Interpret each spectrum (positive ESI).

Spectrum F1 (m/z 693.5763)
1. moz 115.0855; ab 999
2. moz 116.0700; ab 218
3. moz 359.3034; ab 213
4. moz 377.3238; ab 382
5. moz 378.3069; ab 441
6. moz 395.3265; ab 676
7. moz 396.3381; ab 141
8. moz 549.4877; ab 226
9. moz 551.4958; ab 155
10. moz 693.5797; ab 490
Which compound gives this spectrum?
By mass alone: 116.0700 C5H10NO2+, 115.0855 C5H11N2O+. No confident formula. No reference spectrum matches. Observed at 8.7 min.

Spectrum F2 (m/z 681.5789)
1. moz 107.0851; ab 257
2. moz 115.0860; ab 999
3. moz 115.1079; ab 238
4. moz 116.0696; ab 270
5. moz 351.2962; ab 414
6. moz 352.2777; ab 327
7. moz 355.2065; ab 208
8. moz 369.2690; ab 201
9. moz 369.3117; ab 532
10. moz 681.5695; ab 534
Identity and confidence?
By mass alone: 116.0696 C5H10NO2+, 115.0860 C5H11N2O+, 107.0851 C8H11+. No confident formula. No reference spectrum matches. Observed at 11.1 min.

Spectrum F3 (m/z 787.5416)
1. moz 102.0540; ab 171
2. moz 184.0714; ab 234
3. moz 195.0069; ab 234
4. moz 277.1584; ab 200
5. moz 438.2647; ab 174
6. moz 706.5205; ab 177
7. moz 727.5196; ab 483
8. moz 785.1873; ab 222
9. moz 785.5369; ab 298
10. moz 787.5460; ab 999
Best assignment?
Losses from the precursor: C2H4O2 to 727.5196. By mass alone: 102.0540 C4H8NO2+. No confident formula. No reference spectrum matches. Observed at 9.1 min.

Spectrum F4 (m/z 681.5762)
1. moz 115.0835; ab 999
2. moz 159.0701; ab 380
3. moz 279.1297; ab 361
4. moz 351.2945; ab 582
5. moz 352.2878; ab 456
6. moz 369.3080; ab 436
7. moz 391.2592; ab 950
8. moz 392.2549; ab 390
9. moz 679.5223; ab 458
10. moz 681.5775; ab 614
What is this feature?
Likely formula C40H76N2O6 ([M+H]+, ion C40H77N2O6+). Observed at 9.0 min.

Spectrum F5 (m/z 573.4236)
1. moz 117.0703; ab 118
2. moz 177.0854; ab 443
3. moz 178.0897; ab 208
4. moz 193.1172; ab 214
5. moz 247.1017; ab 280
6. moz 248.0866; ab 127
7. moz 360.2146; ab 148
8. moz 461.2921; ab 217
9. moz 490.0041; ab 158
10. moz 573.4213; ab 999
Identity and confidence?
By mass alone: 117.0703 C9H9+. No confident formula. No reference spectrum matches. Observed at 8.6 min.

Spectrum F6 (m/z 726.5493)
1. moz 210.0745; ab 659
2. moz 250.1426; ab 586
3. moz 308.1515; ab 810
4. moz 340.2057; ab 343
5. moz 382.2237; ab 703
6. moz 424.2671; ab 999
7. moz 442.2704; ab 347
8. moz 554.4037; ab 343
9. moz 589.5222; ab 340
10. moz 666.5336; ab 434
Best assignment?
Ion formula probably C41H76NO9+. Observed at 9.4 min.
Assigned peaks: m/z 666.5336 C39H72NO7+; m/z 589.5222 C38H69O4+; m/z 554.4037 C31H56NO7+; m/z 424.2671 C23H38NO6+; m/z 382.2237 C20H32NO6+; m/z 340.2057 C25H26N+; m/z 250.1426 C14H20NO3+; m/z 210.0745 C10H12NO4+

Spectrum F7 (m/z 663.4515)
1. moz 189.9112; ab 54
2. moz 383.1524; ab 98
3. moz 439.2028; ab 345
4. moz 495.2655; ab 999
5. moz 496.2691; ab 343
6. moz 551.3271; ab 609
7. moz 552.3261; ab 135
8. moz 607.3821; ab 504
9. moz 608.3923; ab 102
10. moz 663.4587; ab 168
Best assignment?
[M+H]+ of C42H63O4P, probably Tris(2,4-di-tert-butylphenyl)phosphate, CC(C)(C)c1ccc(OP(=O)(Oc2ccc(C(C)(C)C)cc2C(C)(C)C)Oc2ccc(C(C)(C)C)cc2C(C)(C)C)c(C(C)(C)C)c1. Observed at 10.3 min.
Assigned peaks: m/z 663.4587 C42H64O4P+ precursor; m/z 551.3271 C34H48O4P+; m/z 495.2655 C30H40O4P+; m/z 439.2028 C26H32O4P+
Chance of each structure for C42H63O4P [M+H]+: Tris(2,4-di-tert-butylphenyl)phosphate, CC(C)(C)c1ccc(OP(=O)(Oc2ccc(C(C)(C)C)cc2C(C)(C)C)Oc2ccc(C(C)(C)C)cc2C(C)(C)C)c(C(C)(C)C)c1 (81%); none of these (19%)

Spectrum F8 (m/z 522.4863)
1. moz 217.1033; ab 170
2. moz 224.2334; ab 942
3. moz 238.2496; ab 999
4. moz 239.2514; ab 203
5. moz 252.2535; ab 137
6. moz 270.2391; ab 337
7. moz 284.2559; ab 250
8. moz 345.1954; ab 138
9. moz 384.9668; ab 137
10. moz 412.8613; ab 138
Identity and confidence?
Ion formula probably C33H64NO3+. Much of the strong signal is not assigned to this ion. Observed at 9.7 min.

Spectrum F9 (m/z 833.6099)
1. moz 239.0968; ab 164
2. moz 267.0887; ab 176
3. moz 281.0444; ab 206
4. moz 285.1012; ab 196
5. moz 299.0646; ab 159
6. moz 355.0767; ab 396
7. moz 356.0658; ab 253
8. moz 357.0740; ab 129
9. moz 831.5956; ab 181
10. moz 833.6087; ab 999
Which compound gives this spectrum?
No confident formula. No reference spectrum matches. Observed at 10.8 min.

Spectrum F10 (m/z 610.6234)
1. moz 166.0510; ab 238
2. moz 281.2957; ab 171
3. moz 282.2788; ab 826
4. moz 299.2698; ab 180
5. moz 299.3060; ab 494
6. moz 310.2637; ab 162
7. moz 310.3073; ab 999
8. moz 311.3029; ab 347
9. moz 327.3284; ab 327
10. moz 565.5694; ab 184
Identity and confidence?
Ranked ion formulas (unconfirmed): C38H80N3O2+, score 0.30. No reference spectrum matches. Observed at 11.5 min.

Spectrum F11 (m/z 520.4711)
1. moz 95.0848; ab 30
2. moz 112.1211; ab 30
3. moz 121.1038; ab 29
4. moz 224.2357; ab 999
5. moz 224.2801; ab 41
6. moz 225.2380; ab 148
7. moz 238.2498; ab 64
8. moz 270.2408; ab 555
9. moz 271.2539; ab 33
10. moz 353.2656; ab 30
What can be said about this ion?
Ranked ion formulas (unconfirmed): C33H62NO3+, score 0.73. If right, neutral C33H61NO3, [M+H]+. Under C33H62NO3+: fragment formulas: 270.2408 C16H32NO2+, 224.2357 C15H30N+. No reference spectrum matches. Observed at 9.4 min.

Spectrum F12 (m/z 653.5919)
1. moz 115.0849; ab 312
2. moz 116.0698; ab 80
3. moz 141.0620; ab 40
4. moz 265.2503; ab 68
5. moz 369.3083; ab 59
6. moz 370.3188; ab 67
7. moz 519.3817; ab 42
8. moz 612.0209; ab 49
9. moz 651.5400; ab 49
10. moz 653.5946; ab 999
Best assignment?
Composition C41H78N2NaO2+; not identified further. Another ion of the same compound would help confirm this. Observed at 10.5 min.

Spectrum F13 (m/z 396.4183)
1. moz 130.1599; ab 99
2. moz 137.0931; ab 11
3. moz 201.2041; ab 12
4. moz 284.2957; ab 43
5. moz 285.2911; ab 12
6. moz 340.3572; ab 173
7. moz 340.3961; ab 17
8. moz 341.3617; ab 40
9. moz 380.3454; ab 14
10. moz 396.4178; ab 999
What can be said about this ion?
Losses from the precursor: C4H8 to 340.3572. Ranked ion formulas (unconfirmed): C26H54NO+, score 0.55. If right, neutral C26H53NO, [M+H]+. Under C26H54NO+: assigned ions: 340.3572 C22H46NO+, 284.2957 C18H38NO+, 130.1599 C8H20N+. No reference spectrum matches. Observed at 9.8 min.

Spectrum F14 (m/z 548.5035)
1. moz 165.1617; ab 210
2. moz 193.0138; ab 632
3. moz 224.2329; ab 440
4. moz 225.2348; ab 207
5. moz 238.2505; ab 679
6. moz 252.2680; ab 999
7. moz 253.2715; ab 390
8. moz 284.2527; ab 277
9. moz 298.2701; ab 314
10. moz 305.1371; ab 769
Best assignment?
Ion formula probably C35H66NO3+. Much of the strong signal is not assigned to this ion. Observed at 9.9 min.

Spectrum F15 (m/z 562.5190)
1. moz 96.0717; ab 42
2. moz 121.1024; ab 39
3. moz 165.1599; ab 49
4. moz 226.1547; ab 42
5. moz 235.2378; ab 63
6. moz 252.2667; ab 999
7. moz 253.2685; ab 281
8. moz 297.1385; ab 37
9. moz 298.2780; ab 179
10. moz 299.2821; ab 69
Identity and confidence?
Ion formula probably C36H68NO3+. This scan alone may not settle the call. Observed at 10.0 min.
Assigned peaks: m/z 252.2667 C17H34N+
Chance of each structure for C36H67NO3 [M+H]+: 2-[[(Z)-octadec-9-enoyl]amino]octadec-9-enoic acid, CCCCCCCCC=CCCCCCCCC(=O)NC(CCCCCCC=CCCCCCCCC)C(=O)O (24%); none of these (76%)

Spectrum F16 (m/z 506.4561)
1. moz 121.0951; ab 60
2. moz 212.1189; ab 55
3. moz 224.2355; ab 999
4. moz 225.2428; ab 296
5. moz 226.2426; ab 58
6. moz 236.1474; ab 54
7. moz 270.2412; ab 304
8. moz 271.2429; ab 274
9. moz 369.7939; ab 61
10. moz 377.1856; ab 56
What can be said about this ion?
Ion formula probably C32H60NO3+. Observed at 9.1 min.
Assigned peaks: m/z 271.2429 C20H31+; m/z 270.2412 C16H32NO2+; m/z 224.2355 C15H30N+

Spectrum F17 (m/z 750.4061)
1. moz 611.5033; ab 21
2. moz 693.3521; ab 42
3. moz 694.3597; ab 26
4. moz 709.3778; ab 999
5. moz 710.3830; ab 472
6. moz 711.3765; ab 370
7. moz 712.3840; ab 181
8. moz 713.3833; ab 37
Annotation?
Ranked ion formulas (unconfirmed): C39H60NO13+, score 0.13. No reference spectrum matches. Observed at 11.6 min.

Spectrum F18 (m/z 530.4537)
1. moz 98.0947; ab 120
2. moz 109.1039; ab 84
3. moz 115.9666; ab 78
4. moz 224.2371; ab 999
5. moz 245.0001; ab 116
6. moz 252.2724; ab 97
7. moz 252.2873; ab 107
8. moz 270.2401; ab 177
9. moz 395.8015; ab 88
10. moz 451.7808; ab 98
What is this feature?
Ranked ion formulas (unconfirmed): C34H60NO3+, score 0.11. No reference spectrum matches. Observed at 9.5 min.

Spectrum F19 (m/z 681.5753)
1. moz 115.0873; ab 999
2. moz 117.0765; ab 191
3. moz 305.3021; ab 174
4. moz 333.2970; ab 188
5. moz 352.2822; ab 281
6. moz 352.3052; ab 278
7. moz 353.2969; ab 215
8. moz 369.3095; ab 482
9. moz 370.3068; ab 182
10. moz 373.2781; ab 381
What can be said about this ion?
Ion formula probably C40H77N2O6+. Observed at 10.1 min.
Assigned peaks: m/z 369.3095 C21H41N2O3+; m/z 353.2969 C24H37N2+; m/z 352.2822 C21H38NO3+; m/z 333.2970 C19H41O4+; m/z 115.0873 C5H11N2O+
Chance of each structure for C40H76N2O6 [M+H]+: CCCCCCCCCCCCCC(CC(=O)NC(CCCN)C(=O)O)OC(=O)C(O)CCCCCCCCC1CC1CCCCCC (37%); CCCCCCCCCCCCCC(CC(=O)NC(CCCN)C(=O)O)OC(=O)CC(O)CCCCCCCC1CC1CCCCCC (11%); none of these (52%)

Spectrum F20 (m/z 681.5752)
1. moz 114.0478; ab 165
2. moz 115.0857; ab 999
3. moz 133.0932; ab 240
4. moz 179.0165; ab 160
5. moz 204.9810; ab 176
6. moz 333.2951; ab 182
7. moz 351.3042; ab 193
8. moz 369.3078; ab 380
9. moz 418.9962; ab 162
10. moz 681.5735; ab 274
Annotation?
Likely formula C40H76N2O6 ([M+H]+, ion C40H77N2O6+). Observed at 11.7 min.

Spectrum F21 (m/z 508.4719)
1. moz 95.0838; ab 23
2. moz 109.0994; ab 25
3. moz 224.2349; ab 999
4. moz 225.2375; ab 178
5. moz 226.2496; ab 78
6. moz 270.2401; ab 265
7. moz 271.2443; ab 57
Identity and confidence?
Ion formula probably C32H62NO3+. Observed at 9.5 min.
Assigned peaks: m/z 270.2401 C16H32NO2+; m/z 224.2349 C15H30N+
Chance of each structure for C32H63NO4 [M+H-H2O]+: CCCCCCCCCCCCCCCC(=O)NC(C(=O)O)C(O)CCCCCCCCCCCCC (in silico) (16%); none of these (84%)

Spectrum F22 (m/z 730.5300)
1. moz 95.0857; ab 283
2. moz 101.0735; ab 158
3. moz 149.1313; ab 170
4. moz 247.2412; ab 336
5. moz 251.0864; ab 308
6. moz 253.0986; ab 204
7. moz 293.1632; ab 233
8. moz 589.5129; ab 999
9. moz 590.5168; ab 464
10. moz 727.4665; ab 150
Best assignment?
Ion formula probably C40H77NO8P+. Observed at 9.5 min.
Assigned peaks: m/z 247.2412 C18H31+; m/z 149.1313 C11H17+; m/z 95.0857 C7H11+

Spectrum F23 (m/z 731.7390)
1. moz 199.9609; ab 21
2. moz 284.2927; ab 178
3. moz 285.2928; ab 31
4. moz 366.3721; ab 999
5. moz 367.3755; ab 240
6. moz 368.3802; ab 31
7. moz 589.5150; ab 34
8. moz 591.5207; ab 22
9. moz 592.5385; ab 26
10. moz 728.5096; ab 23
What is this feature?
Ion formula probably C48H95N2O2+. Observed at 8.8 min.
Assigned peaks: m/z 366.3721 C24H48NO+; m/z 284.2927 C18H38NO+

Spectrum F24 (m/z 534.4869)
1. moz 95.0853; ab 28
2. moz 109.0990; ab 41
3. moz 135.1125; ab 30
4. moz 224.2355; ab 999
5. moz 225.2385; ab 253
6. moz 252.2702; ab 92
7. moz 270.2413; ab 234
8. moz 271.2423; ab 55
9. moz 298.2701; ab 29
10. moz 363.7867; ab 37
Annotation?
Ranked ion formulas (unconfirmed): C34H64NO3+, score 0.72. If right, neutral C34H63NO3, [M+H]+. Under C34H64NO3+: main product ions: 270.2413 C16H32NO2+, 224.2355 C15H30N+. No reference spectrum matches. Observed at 9.5 min.

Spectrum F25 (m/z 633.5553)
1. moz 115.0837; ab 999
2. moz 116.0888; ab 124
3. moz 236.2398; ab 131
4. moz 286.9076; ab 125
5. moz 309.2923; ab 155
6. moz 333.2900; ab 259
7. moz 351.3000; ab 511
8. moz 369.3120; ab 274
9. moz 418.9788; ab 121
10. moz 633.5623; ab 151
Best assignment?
Ion formula probably C39H73N2O4+. Another ion of the same compound would help confirm this. Observed at 10.3 min.

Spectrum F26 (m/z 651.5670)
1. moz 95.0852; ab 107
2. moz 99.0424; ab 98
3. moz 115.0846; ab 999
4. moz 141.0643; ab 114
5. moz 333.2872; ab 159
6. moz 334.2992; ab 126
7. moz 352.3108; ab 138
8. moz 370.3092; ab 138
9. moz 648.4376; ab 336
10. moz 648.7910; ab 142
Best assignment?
Ion formula probably C39H75N2O5+. This scan alone may not settle the call. Observed at 10.1 min.

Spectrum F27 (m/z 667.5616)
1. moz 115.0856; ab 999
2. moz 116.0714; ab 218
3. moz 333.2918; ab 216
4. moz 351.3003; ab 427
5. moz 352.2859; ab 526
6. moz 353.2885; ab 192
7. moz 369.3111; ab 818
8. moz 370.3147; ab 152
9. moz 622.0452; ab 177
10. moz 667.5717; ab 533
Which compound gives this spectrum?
Likely formula C39H74N2O6 ([M+H]+, ion C39H75N2O6+). Class: Carboxylic acids and derivatives. Observed at 8.7 min.
Assigned peaks: m/z 369.3111 C21H41N2O3+; m/z 351.3003 C21H39N2O2+; m/z 333.2918 C21H37N2O+; m/z 116.0714 C5H10NO2+; m/z 115.0856 C5H11N2O+

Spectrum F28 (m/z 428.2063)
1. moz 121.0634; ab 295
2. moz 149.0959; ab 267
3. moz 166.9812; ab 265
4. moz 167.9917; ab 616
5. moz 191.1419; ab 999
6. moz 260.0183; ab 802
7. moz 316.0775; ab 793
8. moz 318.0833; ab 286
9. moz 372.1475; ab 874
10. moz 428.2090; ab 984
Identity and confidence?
Composition C25H34NOS2+; not identified further. This scan alone may not settle the call. Observed at 8.6 min.

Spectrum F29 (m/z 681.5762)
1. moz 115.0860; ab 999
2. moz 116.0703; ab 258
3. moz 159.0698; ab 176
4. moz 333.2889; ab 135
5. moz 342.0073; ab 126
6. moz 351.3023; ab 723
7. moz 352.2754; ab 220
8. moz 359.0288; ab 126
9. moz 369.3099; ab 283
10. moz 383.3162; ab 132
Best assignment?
Likely formula C40H76N2O6 ([M+H]+, ion C40H77N2O6+). Observed at 12.3 min.
Assigned peaks: m/z 383.3162 C23H43O4+; m/z 369.3099 C21H41N2O3+; m/z 333.2889 C21H37N2O+; m/z 116.0703 C5H10NO2+; m/z 115.0860 C5H11N2O+
Chance of each structure for C40H76N2O6 [M+H]+: CCCCCCCCCCCCCC(CC(=O)NC(CCCN)C(=O)O)OC(=O)C(O)CCCCCCCCC1CC1CCCCCC (32%); CCCCCCCCCCCCCC(CC(=O)NC(CCCN)C(=O)O)OC(=O)CC(O)CCCCCCCC1CC1CCCCCC (28%); none of these (40%)

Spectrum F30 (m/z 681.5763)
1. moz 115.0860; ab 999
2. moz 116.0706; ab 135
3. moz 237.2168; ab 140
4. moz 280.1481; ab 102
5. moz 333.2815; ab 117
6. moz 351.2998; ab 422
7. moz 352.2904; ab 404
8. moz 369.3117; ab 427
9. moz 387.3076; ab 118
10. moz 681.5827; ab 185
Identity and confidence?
Likely formula C40H76N2O6 ([M+H]+, ion C40H77N2O6+). Class: Carboxylic acids and derivatives. Observed at 8.4 min.
Assigned peaks: m/z 681.5827 C40H77N2O6+ precursor; m/z 387.3076 C22H43O5+; m/z 351.2998 C21H39N2O2+; m/z 116.0706 C5H10NO2+; m/z 115.0860 C5H11N2O+
Chance of each structure for C40H76N2O6 [M+H]+: CCCCCCCCCCCCCC(CC(=O)NC(CCCN)C(=O)O)OC(=O)CC(O)CCCCCCCC1CC1CCCCCC (30%); CCCCCCCCCCCCCC(CC(=O)NC(CCCN)C(=O)O)OC(=O)C(O)CCCCCCCCC1CC1CCCCCC (30%); none of these (40%)

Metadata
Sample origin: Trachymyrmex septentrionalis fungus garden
Acquired on: maXis
Study design: Fungus gardens of the ant Trachymyrmex septentrionalis were extracted and profiled by LC-MS/MS for metabolomics. Samples are numbered fungus garden extracts with no explicit treatment groups, alongside methanol blanks and standard mixes.
Run details: material: fungus garden; method: C18 UHPLC, maXis Q-TOF ESI; extract: DCM:MeOH 2:1
Project: 20180213 NSF FGA metadata MassIVE
